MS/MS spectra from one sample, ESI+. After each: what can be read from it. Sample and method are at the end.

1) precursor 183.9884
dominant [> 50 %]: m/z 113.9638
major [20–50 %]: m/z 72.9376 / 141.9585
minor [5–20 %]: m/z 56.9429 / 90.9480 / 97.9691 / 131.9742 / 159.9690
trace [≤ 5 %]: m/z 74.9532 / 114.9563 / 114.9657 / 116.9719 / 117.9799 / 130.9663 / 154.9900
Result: Reads as inorganic or metal-containing ion. Retention time: 379 s.

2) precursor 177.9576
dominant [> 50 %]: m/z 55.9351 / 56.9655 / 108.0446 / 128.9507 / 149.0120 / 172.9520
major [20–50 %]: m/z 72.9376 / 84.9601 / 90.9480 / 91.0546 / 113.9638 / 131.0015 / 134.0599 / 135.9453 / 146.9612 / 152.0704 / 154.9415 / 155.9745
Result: Reads as metal adduct ion. Retention time: 393 s.

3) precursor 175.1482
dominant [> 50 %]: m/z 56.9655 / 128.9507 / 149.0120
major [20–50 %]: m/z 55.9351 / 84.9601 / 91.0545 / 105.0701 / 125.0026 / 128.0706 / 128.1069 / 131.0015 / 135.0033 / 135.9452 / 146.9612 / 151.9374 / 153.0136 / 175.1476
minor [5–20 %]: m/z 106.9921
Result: Low-mass fragments fit 105.0701 C8H9+, 91.0545 C7H7+. Possible markers: 91.0545 (benzyl or tropylium). No confident formula. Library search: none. Retention time: 418 s.

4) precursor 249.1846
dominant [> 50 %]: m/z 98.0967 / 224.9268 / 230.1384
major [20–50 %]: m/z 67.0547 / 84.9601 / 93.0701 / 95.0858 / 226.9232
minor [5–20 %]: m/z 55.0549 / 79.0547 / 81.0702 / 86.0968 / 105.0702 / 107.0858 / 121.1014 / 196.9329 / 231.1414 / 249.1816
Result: Low-mass fragments fit 121.1014 C9H13+, 107.0858 C8H11+, 105.0702 C8H9+, 98.0967 C6H12N+, 95.0858 C7H11+, 93.0701 C7H9+, 86.0968 C5H12N+, 81.0702 C6H9+, 79.0547 C6H7+, 67.0547 C5H7+, 55.0549 C4H7+. Possible markers: 86.0968 (leucine or isoleucine immonium). No confident formula. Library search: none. Retention time: 404 s.

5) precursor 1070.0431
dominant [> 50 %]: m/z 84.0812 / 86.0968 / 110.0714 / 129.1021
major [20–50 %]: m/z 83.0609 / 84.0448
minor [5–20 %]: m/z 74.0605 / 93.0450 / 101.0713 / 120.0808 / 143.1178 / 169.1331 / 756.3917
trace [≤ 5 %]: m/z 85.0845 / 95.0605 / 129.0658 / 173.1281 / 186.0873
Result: Low-mass fragments fit 120.0808 C8H10N+, 110.0714 C5H8N3+, 101.0713 C4H9N2O+, 93.0450 C5H5N2+, 86.0968 C5H12N+, 84.0812 C5H10N+, 84.0448 C4H6NO+, 83.0609 C4H7N2+, 74.0605 C3H8NO+. Possible markers: 110.0714 (histidine immonium), 86.0968 (leucine or isoleucine immonium), 84.0812 (lysine or pipecolate immonium). No confident formula. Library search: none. Retention time: 372 s.

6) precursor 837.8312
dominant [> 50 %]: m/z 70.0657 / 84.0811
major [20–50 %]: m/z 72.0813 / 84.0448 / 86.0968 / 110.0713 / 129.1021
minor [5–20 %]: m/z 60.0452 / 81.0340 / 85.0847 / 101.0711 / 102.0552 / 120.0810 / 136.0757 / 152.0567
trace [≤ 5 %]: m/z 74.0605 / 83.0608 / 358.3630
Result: Low-mass fragments fit 120.0810 C8H10N+, 110.0713 C5H8N3+, 102.0552 C4H8NO2+, 101.0711 C4H9N2O+, 86.0968 C5H12N+, 84.0811 C5H10N+, 84.0448 C4H6NO+, 81.0340 C5H5O+, 72.0813 C4H10N+, 70.0657 C4H8N+, 60.0452 C2H6NO+. Possible markers: 110.0713 (histidine immonium), 86.0968 (leucine or isoleucine immonium), 84.0811 (lysine or pipecolate immonium). No confident formula. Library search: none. Retention time: 373 s.

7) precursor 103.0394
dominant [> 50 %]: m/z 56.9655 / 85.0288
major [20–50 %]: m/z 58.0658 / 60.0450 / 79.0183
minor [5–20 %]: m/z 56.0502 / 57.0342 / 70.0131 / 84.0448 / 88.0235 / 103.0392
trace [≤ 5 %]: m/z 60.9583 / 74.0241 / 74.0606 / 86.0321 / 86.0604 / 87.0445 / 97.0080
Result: Ion C4H7O3+, likely [M+H]+ of C4H6O3; structure open. Much of the strong signal is not assigned to this ion. Retention time: 399 s.

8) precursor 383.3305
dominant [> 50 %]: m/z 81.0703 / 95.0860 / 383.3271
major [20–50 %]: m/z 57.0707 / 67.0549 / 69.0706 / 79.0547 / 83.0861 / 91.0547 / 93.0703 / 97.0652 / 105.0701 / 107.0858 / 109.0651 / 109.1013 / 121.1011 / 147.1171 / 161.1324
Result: Low-mass fragments fit 161.1324 C12H17+, 147.1171 C11H15+, 121.1011 C9H13+, 109.1013 C8H13+, 107.0858 C8H11+, 105.0701 C8H9+, 97.0652 C6H9O+, 95.0860 C7H11+, 93.0703 C7H9+, 91.0547 C7H7+, 83.0861 C6H11+, 81.0703 C6H9+, 79.0547 C6H7+, 69.0706 C5H9+, 67.0549 C5H7+, 57.0707 C4H9+. Possible markers: 91.0547 (benzyl or tropylium). No confident formula. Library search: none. Retention time: 405 s.

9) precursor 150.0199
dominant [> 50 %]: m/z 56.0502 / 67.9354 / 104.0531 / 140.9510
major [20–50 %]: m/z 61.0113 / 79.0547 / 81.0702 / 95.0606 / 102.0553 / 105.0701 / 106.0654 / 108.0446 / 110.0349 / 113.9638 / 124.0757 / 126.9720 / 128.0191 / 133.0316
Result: No confident formula. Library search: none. Retention time: 374 s.

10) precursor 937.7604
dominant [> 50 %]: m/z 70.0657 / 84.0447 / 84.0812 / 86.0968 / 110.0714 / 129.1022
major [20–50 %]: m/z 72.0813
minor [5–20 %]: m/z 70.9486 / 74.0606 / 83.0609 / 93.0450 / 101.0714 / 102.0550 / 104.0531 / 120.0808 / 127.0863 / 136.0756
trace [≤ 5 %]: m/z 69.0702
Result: Low-mass fragments fit 120.0808 C8H10N+, 102.0550 C4H8NO2+, 101.0714 C4H9N2O+, 93.0450 C5H5N2+, 86.0968 C5H12N+, 84.0812 C5H10N+, 84.0447 C4H6NO+, 83.0609 C4H7N2+, 74.0606 C3H8NO+, 72.0813 C4H10N+, 70.0657 C4H8N+. Possible markers: 86.0968 (leucine or isoleucine immonium), 84.0812 (lysine or pipecolate immonium), 84.0447 (glutamate or glutamine fragment). No confident formula. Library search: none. Retention time: 374 s.

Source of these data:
Organism: Mus musculus
MS platform: Q Exactive Plus
Strain: C3H/HeJ
Health: acute Chagas disease
Material: liver
Method: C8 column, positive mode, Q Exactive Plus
Time: 17 days after infection
Treatment: infected, benznidazole
Study: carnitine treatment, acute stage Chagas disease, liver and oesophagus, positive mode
